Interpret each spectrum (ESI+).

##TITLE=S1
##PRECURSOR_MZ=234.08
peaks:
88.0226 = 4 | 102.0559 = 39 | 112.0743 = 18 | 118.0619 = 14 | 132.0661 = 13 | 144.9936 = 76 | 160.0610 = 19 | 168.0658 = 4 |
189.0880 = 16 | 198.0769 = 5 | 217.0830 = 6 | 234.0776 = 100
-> Small ions: 132.0661 C5H10NO3+, 102.0559 C4H8NO2+. Observed at 741 s.

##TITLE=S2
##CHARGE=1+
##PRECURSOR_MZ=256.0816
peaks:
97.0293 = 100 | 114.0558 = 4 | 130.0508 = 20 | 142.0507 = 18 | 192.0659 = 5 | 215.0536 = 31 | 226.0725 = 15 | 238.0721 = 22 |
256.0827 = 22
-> Small ions: 142.0507 C6H8NO3+, 130.0508 C5H8NO3+, 97.0293 C5H5O2+. Observed at 698 s.

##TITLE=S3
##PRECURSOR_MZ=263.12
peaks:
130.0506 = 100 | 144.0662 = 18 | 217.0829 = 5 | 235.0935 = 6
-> Unassigned. Observed at 733 s.

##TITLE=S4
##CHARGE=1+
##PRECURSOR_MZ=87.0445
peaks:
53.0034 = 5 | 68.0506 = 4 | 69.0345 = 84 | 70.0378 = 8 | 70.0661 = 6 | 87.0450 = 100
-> Not annotated. Observed at 719 s.

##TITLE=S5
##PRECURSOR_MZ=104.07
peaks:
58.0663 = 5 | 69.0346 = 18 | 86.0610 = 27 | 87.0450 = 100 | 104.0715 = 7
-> Small ions: 87.0450 C4H7O2+, 86.0610 C4H8NO+. Observed at 707 s.

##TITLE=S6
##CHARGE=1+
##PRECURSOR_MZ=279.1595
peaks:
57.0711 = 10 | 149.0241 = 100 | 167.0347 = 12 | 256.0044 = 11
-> Not annotated. Observed at 698 s.

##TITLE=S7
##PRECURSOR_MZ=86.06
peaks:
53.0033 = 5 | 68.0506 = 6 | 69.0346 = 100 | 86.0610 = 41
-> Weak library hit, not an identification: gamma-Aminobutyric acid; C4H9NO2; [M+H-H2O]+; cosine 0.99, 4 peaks. Observed at 731 s.

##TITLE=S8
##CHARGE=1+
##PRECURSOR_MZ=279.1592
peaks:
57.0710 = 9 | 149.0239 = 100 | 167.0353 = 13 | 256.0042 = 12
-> Not annotated. Observed at 729 s.

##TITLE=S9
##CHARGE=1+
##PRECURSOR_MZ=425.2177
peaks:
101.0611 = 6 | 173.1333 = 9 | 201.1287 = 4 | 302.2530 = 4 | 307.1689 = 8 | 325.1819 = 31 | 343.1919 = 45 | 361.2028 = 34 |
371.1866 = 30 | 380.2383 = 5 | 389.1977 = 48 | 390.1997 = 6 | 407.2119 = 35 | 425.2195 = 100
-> Small ions: 173.1333 C13H17+. Observed at 681 s.

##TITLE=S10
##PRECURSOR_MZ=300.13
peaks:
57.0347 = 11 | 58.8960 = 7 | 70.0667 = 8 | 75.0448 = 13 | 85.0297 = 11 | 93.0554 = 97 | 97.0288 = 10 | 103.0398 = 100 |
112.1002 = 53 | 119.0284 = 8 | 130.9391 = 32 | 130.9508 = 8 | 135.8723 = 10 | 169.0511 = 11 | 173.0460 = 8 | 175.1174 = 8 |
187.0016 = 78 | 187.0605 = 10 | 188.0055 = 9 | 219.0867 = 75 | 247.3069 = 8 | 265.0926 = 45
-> Small ions: 103.0398 C4H7O3+, 97.0288 C5H5O2+, 93.0554 C3H9O3+, 75.0448 C3H7O2+. Observed at 742 s.

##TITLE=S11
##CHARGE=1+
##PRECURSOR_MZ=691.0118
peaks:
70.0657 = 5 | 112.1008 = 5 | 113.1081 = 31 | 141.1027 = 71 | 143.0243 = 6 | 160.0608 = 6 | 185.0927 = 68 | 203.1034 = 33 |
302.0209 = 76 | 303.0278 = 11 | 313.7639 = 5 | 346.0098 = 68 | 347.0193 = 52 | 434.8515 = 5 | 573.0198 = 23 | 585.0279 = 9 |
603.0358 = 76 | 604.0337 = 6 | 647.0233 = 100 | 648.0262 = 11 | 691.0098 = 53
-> Possibly a dimer of the ion at 346.0098. Small ions: 141.1027 C7H13N2O+, 113.1081 C6H13N2+. Observed at 736 s.

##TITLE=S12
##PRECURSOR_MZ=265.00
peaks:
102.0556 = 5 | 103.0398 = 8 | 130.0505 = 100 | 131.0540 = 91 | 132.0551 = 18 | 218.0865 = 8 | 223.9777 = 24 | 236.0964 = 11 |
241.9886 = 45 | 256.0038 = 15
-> Unknown. Observed at 738 s.

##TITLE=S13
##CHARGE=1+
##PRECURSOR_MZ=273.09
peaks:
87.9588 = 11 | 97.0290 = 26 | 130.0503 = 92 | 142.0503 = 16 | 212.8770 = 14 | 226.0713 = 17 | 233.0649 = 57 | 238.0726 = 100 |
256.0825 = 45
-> Small ions: 142.0503 C6H8NO3+, 130.0503 C5H8NO3+, 97.0290 C5H5O2+. Observed at 683 s.

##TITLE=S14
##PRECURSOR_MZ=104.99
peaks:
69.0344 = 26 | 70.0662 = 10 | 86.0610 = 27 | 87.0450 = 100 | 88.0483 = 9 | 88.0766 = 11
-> Not annotated. Observed at 747 s.

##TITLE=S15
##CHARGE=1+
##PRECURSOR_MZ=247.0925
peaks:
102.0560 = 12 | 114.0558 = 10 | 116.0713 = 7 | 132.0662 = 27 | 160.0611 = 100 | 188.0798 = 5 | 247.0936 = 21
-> Small ions: 160.0611 C6H10NO4+, 132.0662 C5H10NO3+, 116.0713 C5H10NO2+, 114.0558 C5H8NO2+, 102.0560 C4H8NO2+. Observed at 737 s.

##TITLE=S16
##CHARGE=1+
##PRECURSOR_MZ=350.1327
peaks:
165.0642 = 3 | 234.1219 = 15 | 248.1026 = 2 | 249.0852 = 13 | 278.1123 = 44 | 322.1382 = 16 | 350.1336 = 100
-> Unknown. Observed at 680 s.

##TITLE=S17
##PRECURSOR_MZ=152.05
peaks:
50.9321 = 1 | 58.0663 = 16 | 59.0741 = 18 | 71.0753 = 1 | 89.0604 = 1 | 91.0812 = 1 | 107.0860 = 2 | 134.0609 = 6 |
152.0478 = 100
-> Small ions: 89.0604 C4H9O2+. Observed at 697 s.

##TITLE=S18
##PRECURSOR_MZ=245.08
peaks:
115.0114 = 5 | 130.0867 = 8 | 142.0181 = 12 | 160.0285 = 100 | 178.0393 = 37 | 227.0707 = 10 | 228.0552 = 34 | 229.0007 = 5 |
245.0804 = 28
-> Small ions: 130.0867 C6H12NO2+. Observed at 718 s.

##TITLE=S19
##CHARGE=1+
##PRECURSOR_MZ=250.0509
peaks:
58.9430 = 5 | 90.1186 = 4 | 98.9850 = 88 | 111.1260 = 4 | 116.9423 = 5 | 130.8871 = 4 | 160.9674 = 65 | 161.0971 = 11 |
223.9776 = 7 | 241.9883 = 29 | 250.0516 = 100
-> Likely inorganic or metal-containing ion. Confidence 0.80. Observed at 721 s.

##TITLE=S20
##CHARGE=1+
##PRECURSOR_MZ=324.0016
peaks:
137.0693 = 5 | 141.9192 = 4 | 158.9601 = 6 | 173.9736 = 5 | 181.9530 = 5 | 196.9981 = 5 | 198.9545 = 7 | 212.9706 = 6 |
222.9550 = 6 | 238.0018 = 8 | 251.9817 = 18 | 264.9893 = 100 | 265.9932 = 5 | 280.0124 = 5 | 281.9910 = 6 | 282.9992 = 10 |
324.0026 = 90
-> No annotation. Observed at 739 s.

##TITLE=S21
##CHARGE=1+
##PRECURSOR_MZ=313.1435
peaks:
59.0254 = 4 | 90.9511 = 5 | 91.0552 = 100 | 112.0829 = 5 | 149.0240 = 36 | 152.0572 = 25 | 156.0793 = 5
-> Small ions: 91.0552 C7H7+. Often a marker: 91.0552 (benzyl or tropylium); isomers are possible. Observed at 725 s.

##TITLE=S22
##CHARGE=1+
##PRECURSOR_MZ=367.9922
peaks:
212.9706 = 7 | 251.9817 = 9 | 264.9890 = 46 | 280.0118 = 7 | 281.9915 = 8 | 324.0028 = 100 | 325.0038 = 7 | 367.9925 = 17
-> Likely iron adduct ion: FeC9H14NO11+. Confidence 0.80. Observed at 732 s.

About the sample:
Species: Rhodospirillales_bacterium
Mass spectrometer: Q Exactive
Preparation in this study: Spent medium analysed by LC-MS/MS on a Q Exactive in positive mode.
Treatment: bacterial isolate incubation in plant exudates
Strain: URHD0017
Material: spent medium
Method: Q Exactive, positive mode, LC-MS/MS
Study: Avena isolates exudates uptake
MassIVE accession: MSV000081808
